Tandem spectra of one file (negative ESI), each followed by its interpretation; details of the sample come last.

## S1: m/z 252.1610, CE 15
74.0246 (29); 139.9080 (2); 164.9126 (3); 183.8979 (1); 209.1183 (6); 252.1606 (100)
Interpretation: Main product ions: 209.1183 C12H17O3-, 74.0246 C2H4NO2-. A weak lead: FA 12:2 amide of glycine, C14H23NO3, [M-H]-.

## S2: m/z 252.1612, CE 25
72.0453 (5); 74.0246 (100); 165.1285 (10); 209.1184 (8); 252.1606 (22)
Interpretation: Fragment formulas: 209.1184 C12H17O3-, 165.1285 C11H17O-, 74.0246 C2H4NO2-, 72.0453 C3H6NO-. A weak lead: FA 12:2 amide of glycine, C14H23NO3, [M-H]-.

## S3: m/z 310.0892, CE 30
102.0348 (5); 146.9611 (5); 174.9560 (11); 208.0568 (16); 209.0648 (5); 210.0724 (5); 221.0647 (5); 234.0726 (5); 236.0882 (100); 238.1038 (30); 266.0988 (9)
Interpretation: Precursor loses C2H2O3 to 236.0882. [M-H]- of C18H14FNO3; a weak lead is Citalopram propionic acid, N#Cc1ccc2c(c1)COC2(CCC(=O)O)c1ccc(F)cc1 or something close to it. Class: Benzene and substituted derivatives.
Candidates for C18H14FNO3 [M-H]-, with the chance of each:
- Citalopram propionic acid, N#Cc1ccc2c(c1)COC2(CCC(=O)O)c1ccc(F)cc1, p=0.41
- other, p=0.59

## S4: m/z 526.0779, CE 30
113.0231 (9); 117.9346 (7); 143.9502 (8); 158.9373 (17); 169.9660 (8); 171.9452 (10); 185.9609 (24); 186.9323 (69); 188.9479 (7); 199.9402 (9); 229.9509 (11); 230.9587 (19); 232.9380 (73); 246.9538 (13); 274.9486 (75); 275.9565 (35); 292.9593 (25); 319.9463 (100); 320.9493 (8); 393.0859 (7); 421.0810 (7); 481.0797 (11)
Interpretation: Likely inorganic or metal-containing ion.

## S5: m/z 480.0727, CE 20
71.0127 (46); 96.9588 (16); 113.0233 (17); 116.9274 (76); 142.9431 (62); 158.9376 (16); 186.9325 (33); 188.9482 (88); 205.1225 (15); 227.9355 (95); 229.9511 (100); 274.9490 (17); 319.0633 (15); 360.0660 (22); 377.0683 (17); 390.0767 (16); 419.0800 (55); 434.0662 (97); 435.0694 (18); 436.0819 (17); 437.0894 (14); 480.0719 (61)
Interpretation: Precursor loses CO2 to 436.0819, CH2O2 to 434.0662. Small ions: 71.0127 C3H3O2-.

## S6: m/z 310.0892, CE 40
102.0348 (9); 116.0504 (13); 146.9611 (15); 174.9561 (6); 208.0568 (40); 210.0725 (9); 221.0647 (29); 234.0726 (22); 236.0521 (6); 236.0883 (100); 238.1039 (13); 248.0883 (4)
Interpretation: Precursor loses C2H2O3 to 236.0883. Fragment formulas: 238.1039 C16H13FN-, 236.0883 C16H11FN-, 234.0726 C16H9FN-, 210.0725 C14H9FN-, 208.0568 C14H7FN-, 116.0504 C8H6N-. [M-H]- of C18H14FNO3; a weak lead is Citalopram propionic acid, N#Cc1ccc2c(c1)COC2(CCC(=O)O)c1ccc(F)cc1 or something close to it. Class: Benzene and substituted derivatives.
Candidates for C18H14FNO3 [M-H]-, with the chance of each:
- Citalopram propionic acid, N#Cc1ccc2c(c1)COC2(CCC(=O)O)c1ccc(F)cc1, p=0.41
- other, p=0.59

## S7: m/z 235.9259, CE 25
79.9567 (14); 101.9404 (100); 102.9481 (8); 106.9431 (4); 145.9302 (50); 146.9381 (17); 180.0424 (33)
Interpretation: Likely inorganic or metal-containing ion.

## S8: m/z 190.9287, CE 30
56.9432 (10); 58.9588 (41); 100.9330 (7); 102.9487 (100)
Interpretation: Likely inorganic or metal-containing ion.

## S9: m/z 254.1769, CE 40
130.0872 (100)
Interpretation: Likely formula C14H25NO3 ([M-H]-, ion C14H24NO3-). This scan alone may not settle the call.

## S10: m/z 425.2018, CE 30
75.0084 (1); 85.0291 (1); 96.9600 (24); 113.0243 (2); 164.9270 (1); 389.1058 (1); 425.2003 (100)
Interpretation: Assigned ions: 113.0243 C5H5O3-, 96.9600 HO4S-. Best ion formula, uncertain: C22H33O6S-.

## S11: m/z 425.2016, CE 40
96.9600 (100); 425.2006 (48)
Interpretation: Formula candidates: C22H33O6S- 0.53. The first would be C22H34O6S as [M-H]-.

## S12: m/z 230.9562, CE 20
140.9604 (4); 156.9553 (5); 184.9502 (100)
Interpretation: Likely inorganic or metal-containing ion.

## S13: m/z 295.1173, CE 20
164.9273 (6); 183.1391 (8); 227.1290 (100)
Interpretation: Likely formula C12H20O4 ([M-H+HCOONa]-, ion C13H20NaO6-). Another ion of the same compound would help confirm this.

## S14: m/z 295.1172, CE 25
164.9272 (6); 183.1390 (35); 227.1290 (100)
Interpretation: Likely formula C12H20O4 ([M-H+HCOONa]-, ion C13H20NaO6-). Class: Fatty Acyls. Another ion of the same compound would help confirm this.

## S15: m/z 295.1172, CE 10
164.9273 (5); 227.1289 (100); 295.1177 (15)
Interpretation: Likely formula C12H20O4 ([M-H+HCOONa]-, ion C13H20NaO6-). Class: Fatty Acyls. Another ion of the same compound would help confirm this.

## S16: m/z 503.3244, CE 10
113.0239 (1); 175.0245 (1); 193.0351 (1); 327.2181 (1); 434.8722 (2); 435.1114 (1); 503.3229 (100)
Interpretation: Best ion formula, uncertain: C26H47O9-.
Candidates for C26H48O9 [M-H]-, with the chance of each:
- CCCCCCCCCCCCCCCCCC(CC(=O)O)OC1OC(C(=O)O)C(O)C(O)C1O (in silico), p=0.07
- CCCCCCCCCCCCCCCCCC(O)CC(=O)OC1OC(C(=O)O)C(O)C(O)C1O (in silico), p=0.06
- CC(C)(C)OC(=O)CCCCCCCCCCCCCCCOC1OC(C(=O)O)C(O)C(O)C1O, p=0.04
- other, p=0.83

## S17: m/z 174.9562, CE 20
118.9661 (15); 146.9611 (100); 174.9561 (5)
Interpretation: Likely calcium adduct ion: CaC3H3O6-.

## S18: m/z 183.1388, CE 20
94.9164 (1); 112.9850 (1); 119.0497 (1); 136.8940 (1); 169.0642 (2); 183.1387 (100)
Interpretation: Best ion formula, uncertain: C11H19O2-.

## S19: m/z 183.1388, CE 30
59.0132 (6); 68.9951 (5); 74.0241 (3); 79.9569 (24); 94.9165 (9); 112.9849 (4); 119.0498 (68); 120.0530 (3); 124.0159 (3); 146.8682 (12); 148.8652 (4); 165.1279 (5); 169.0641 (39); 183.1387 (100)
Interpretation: Peaks explained: 165.1279 C11H17O-, 59.0132 C2H3O2-. Likely formula C11H20O2 ([M-H]-, ion C11H19O2-).

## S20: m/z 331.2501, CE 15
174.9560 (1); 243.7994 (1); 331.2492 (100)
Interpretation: Best ion formula, uncertain: C18H35O5-. This scan alone may not settle the call.

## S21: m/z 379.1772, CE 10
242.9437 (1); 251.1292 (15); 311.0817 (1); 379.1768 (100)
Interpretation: Likely formula C20H28O7 ([M-H]-, ion C20H27O7-). This scan alone may not settle the call.

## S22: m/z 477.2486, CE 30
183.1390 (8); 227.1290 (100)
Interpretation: Formula candidates: C21H37N2O10- 0.09.

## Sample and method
Study organism: Homo sapiens
Data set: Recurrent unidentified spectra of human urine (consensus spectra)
